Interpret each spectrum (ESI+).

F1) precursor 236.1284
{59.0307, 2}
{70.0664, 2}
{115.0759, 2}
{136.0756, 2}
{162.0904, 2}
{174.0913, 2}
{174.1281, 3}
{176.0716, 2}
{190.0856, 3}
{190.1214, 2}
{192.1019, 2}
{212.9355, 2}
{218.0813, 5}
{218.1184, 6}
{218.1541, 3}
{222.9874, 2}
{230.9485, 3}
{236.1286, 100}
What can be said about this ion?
The ion is C13H18NO3+. Observed at 1.2 min.

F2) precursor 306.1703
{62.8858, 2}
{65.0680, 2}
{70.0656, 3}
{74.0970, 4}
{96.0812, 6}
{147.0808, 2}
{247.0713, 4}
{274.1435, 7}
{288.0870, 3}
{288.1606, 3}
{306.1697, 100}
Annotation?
Tentative composition C17H24NO4+. Observed at 1.2 min.
Candidates for C17H23NO4 [M+H]+, with the chance of each: CCC(=O)C1(c2cccc(OC(=O)OC)c2)CCN(C)CC1 20%; something else 80%
Peak assignments: 70.0656 C4H8N+; 74.0970 C4H12N+; 96.0812 C6H10N+; 147.0808 C10H11O+; 288.1606 C17H22NO3+ (loss of H2O); 306.1697 C17H24NO4+ precursor

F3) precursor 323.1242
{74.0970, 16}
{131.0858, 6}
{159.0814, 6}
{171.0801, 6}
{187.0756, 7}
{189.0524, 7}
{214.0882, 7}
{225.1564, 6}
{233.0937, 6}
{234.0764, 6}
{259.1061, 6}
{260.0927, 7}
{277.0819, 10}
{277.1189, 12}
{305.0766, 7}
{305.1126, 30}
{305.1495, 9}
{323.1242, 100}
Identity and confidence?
The ion is C15H19N2O6+. This scan alone may not settle the call. Observed at 1.2 min.
Peak assignments: 74.0970 C4H12N+; 131.0858 C10H11+; 159.0814 C11H11O+; 171.0801 C12H11O+; 187.0756 C12H11O2+; 233.0937 C12H13N2O3+ (loss of C3H6O3); 234.0764 C12H12NO4+ (loss of C3H7NO2); 259.1061 C11H17NO6+•; 260.0927 C14H14NO4+ (loss of CH5NO2); 277.0819 C13H13N2O5+ (loss of C2H6O); 277.1189 C14H17N2O4+ (loss of CH2O2); 323.1242 C15H19N2O6+ precursor

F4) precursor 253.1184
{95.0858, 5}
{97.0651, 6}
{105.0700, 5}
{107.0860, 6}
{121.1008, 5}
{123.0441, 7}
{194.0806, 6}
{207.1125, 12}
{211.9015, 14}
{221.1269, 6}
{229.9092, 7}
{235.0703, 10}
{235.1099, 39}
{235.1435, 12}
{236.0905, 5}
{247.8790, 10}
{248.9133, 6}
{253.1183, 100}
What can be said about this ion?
C12H17N2O4+; most likely C12H16N2O4 as [M+H]+. No structure assigned. Observed at 1.2 min.

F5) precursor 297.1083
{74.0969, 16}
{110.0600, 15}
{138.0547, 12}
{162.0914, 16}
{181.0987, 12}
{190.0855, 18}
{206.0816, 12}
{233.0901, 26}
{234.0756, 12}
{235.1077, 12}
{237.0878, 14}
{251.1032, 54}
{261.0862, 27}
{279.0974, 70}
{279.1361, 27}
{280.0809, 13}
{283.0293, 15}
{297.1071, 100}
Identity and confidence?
Losses from the precursor: CH2O2 to 251.1032, C2H4O2 to 237.0878. Small ions: 162.0914 C10H12NO+, 110.0600 C6H8NO+, 74.0969 C4H12N+. No confident formula. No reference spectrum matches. Observed at 1.2 min.

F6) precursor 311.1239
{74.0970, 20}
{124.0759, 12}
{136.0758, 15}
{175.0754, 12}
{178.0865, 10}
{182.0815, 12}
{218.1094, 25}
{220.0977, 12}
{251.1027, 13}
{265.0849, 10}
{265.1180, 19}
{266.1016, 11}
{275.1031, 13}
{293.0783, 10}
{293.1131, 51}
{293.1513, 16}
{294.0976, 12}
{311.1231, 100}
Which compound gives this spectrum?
Tentatively NC(=O)CCC(NC(Cc1ccc(O)cc1)C(=O)O)C(=O)O (C14H18N2O6, [M+H]+). Observed at 1.2 min.
Candidates for C14H18N2O6 [M+H]+, with the chance of each: NC(=O)CCC(NC(Cc1ccc(O)cc1)C(=O)O)C(=O)O 50%; Glutamyltyrosine, NC(CCC(=O)NC(Cc1ccc(O)cc1)C(=O)O)C(=O)O 10%; NC(CCC(=O)OC(=O)C(N)Cc1ccc(O)cc1)C(=O)O 4%; NC(Cc1ccc(O)cc1C(=O)C(N)CCC(=O)O)C(=O)O 4%; NC(Cc1ccc(O)c(C(=O)C(N)CCC(=O)O)c1)C(=O)O 3%; something else 29%
Peak assignments: 74.0970 C4H12N+; 124.0759 C7H10NO+; 136.0758 C8H10NO+; 175.0754 C11H11O2+; 178.0865 C10H12NO2+; 182.0815 C9H12NO3+; 220.0977 C12H14NO3+ (loss of C2H5NO3); 251.1027 C12H15N2O4+ (loss of C2H4O2); 275.1031 C14H15N2O4+ (loss of 2 H2O); 293.1131 C14H17N2O5+ (loss of H2O); 294.0976 C14H16NO6+ (loss of NH3); 311.1231 C14H19N2O6+ precursor

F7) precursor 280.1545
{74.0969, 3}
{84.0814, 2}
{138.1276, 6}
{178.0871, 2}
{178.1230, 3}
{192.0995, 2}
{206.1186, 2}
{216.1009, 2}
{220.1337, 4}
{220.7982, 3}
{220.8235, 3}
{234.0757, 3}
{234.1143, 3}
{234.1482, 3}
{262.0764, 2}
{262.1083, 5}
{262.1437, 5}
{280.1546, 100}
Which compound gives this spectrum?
The ion is C15H22NO4+. Observed at 1.2 min.

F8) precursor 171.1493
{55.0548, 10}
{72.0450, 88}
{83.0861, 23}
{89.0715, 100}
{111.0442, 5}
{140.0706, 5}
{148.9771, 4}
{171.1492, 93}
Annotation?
C9H19N2O+; most likely C9H18N2O as [M+H]+. No structure assigned. Observed at 1.2 min.
Candidates for C9H18N2O [M+H]+, with the chance of each: 3-Cyclohexyl-1,1-dimethylurea, CN(C)C(=O)NC1CCCCC1 14%; something else 86%
Peak assignments: 55.0548 C4H7+; 72.0450 C3H6NO+ (loss of C6H13N); 83.0861 C6H11+ (loss of C3H8N2O); 89.0715 C3H9N2O+ (loss of C6H10); 171.1492 C9H19N2O+ precursor

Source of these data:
Source given for the study: environmental samples
Instrument: Q Exactive HF
Preparation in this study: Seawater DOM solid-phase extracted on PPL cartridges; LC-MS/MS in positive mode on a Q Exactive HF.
Run details: material: seawater dissolved organic matter; extract: PPL solid-phase extraction; method: LC-MS/MS positive mode, Q Exactive HF; setting: incubation experiment E3
Data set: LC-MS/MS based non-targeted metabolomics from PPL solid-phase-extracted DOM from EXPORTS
